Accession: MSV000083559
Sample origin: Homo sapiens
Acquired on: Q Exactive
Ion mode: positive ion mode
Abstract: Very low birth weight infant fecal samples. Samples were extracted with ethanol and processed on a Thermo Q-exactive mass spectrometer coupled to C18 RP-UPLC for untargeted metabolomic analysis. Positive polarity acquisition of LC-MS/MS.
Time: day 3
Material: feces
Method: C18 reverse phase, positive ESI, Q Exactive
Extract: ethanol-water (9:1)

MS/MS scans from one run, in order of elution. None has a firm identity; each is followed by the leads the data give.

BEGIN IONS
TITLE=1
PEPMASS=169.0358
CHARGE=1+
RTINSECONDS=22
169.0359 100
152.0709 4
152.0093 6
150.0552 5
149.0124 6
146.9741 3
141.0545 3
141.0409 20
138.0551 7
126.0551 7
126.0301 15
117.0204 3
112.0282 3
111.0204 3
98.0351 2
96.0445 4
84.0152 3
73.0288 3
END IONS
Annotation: Likely Uric acid, O=c1[nH]c(=O)c2[nH]c(O)nc2[nH]1 or a close isomer (C5H4N4O3, [M+H]+).

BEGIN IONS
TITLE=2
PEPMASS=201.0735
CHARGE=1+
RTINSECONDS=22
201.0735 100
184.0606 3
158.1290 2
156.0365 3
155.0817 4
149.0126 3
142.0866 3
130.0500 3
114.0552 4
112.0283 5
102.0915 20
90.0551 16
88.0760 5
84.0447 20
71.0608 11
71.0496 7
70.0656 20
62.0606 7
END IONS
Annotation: Reads as inorganic or metal-containing ion. A better scan would help confirm this.

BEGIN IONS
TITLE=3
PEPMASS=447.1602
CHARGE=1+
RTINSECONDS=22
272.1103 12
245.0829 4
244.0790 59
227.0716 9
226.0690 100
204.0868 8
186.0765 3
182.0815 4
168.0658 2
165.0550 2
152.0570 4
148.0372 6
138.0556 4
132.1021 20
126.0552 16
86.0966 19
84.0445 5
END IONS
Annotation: Low-mass fragments fit 86.0966 C5H12N+, 84.0445 C4H6NO+. Often a marker: 86.0966 (leucine or isoleucine immonium); isomers are possible. Tentative formulas, best first: C18H27N2O11+ (93% of fragment height); C22H27N2O6S+ (97% of fragment height).
